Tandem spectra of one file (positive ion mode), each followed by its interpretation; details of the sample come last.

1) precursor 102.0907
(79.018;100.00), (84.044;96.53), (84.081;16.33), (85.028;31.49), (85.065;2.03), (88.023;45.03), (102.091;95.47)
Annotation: Ion formula C5H12NO+; adduct and structure open. Much of the strong signal is not assigned to this ion. It comes off at 103 s.

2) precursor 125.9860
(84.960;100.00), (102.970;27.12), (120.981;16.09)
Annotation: Reads as calcium adduct ion (CaC3H4NO2+). (p = 0.65). It comes off at 105 s.

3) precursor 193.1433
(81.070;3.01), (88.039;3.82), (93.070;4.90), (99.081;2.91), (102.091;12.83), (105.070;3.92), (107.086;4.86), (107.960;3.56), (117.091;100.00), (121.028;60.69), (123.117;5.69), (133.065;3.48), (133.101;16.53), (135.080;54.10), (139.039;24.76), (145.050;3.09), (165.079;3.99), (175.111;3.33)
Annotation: C9H21O4+; most likely C9H20O4 as [M+H]+. No structure assigned. Much of the strong signal is not assigned to this ion. It comes off at 106 s.

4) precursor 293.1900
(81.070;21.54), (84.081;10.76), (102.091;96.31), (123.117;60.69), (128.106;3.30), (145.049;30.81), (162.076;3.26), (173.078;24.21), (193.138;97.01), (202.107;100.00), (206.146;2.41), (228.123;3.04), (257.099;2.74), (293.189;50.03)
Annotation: By mass alone: 123.117 C9H15+, 84.081 C5H10N+, 81.070 C6H9+. No confident formula. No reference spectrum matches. It comes off at 108 s.

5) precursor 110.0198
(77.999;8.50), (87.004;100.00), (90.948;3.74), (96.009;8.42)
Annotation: Reads as magnesium adduct ion (MgC2H4N3O+). (p = 0.92). It comes off at 109 s.

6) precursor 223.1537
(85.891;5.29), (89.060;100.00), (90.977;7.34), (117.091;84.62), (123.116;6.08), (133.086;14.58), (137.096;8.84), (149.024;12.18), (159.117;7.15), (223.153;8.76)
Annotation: Tentatively 3,6,9,12-Tetraoxatetradecan-1-ol, CCOCCOCCOCCOCCO (C10H22O5, [M+H]+). (p = 0.54). It comes off at 111 s.
Annotated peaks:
  223.153: precursor
  137.096: C9H13O+
  133.086: C6H13O3+
  123.116: C9H15+
  117.091: C6H13O2+
  89.060: C4H9O2+
Candidates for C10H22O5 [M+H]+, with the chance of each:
  3,6,9,12-Tetraoxatetradecan-1-ol, CCOCCOCCOCCOCCO (0.54)
  something else (0.46)

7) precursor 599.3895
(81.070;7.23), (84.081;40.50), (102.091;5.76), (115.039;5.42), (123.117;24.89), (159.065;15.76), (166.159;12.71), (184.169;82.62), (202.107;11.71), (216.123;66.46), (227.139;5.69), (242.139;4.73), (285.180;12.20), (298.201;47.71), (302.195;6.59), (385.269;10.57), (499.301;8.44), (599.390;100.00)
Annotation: Tentative composition C31H55N2O9+. (p = 0.67). It comes off at 118 s.
Annotated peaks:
  599.390: precursor
  499.301: C25H43N2O8+
  385.269: C20H37N2O5+
  302.195: C15H28NO5+
  298.201: C16H28NO4+
  285.180: C14H25N2O4+
  242.139: C12H20NO4+
  227.139: C11H19N2O3+
  216.123: C10H18NO4+
  202.107: C9H16NO4+
  184.169: C11H22NO+
  166.159: C11H20N+
  159.065: C7H11O4+
  123.117: C9H15+
  115.039: C5H7O3+
  102.091: C5H12NO+
  84.081: C5H10N+
  81.070: C6H9+

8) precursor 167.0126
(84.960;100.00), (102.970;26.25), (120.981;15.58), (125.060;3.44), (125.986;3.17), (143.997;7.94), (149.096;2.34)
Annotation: Likely inorganic or metal-containing ion. (p = 0.80). It comes off at 122 s.

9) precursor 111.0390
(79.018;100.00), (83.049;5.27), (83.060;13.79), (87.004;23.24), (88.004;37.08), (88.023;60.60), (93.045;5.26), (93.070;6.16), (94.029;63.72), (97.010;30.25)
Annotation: No confident formula. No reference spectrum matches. It comes off at 122 s.

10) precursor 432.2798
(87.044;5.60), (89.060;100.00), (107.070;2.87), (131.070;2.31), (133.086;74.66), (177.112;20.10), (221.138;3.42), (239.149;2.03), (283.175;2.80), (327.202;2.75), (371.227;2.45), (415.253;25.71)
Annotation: [M+NH4]+ of C18H38O10, probably Nonaethylene glycol, OCCOCCOCCOCCOCCOCCOCCOCCOCCO. Class: Organooxygen compounds. (p = 0.88). It comes off at 122 s.
Annotated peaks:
  415.253: C18H39O10+
  177.112: C8H17O4+
  133.086: C6H13O3+
  89.060: C4H9O2+
  87.044: C4H7O2+
Candidates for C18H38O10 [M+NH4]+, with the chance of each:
  Nonaethylene glycol, OCCOCCOCCOCCOCCOCCOCCOCCOCCO (0.88)
  something else (0.12)

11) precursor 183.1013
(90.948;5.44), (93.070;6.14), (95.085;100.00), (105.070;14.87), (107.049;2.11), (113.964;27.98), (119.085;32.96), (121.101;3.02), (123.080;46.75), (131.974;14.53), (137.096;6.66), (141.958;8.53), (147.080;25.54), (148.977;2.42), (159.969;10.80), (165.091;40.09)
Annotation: C10H15O3+; most likely C10H14O3 as [M+H]+. No structure assigned. (p = 0.86). It comes off at 123 s.
Annotated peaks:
  165.091: C10H13O2+
  147.080: C10H11O+
  137.096: C9H13O+
  123.080: C8H11O+
  119.085: C9H11+
  105.070: C8H9+
  95.085: C7H11+
  93.070: C7H9+

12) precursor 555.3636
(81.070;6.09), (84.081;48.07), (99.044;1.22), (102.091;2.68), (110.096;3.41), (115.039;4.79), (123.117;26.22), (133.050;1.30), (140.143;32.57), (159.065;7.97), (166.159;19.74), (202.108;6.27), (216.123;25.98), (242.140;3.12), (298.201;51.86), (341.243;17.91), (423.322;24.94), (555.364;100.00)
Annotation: C29H51N2O8+; most likely C29H50N2O8 as [M+H]+. No structure assigned. (p = 0.88). It comes off at 126 s.
Annotated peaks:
  555.364: precursor
  423.322: C24H43N2O4+
  341.243: C18H33N2O4+
  298.201: C16H28NO4+
  242.140: C12H20NO4+
  216.123: C10H18NO4+
  202.108: C9H16NO4+
  166.159: C11H20N+
  159.065: C7H11O4+
  140.143: C9H18N+
  123.117: C9H15+
  115.039: C5H7O3+
  110.096: C7H12N+
  102.091: C5H12NO+
  84.081: C5H10N+
  81.070: C6H9+

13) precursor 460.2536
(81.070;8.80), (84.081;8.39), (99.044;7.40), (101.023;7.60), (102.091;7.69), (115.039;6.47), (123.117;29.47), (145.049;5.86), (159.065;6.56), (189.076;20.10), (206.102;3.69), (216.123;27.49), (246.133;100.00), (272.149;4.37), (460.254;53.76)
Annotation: C22H38NO9+; most likely C22H37NO9 as [M+H]+. No structure assigned. (p = 0.87). It comes off at 128 s.
Annotated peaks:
  460.254: precursor
  272.149: C13H22NO5+
  246.133: C11H20NO5+
  216.123: C10H18NO4+
  189.076: C8H13O5+
  159.065: C7H11O4+
  145.049: C6H9O4+
  123.117: C9H15+
  115.039: C5H7O3+
  102.091: C5H12NO+
  101.023: C4H5O3+
  99.044: C5H7O2+
  84.081: C5H10N+
  81.070: C6H9+
Candidates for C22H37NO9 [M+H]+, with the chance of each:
  COC(=O)CCC(=O)OC1CC(C)(C)N(CCOC(=O)CCC(=O)OCCO)C(C)(C)C1 (in silico) (0.20)
  something else (0.80)

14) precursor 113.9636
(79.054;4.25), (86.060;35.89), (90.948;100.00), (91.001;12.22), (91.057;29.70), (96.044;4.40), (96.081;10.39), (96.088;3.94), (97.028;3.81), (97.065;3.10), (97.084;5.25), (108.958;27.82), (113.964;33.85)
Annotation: No confident formula. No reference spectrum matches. It comes off at 133 s.

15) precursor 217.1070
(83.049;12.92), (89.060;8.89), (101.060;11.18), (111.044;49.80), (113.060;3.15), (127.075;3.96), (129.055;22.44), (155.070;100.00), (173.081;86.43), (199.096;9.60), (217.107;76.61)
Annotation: Tentatively Lactone G (AA-DEG), O=C1CCCCC(=O)OCCOCCO1 (C10H16O5, [M+H]+). (p = 0.62). It comes off at 134 s.
Annotated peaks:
  217.107: precursor
  199.096: C10H15O4+
  173.081: C8H13O4+
  155.070: C8H11O3+
  129.055: C6H9O3+
  111.044: C6H7O2+
  101.060: C5H9O2+
  89.060: C4H9O2+
  83.049: C5H7O+
Candidates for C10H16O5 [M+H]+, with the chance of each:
  Lactone G (AA-DEG), O=C1CCCCC(=O)OCCOCCO1 (0.62)
  something else (0.38)

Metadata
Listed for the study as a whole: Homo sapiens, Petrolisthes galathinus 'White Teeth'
Mass spectrometer: Q Exactive
Sample: extract: methanol-water (1:1); method: C18 reverse phase, ESI positive, Q Exactive
Data set: phase2 1000 teeth
MassIVE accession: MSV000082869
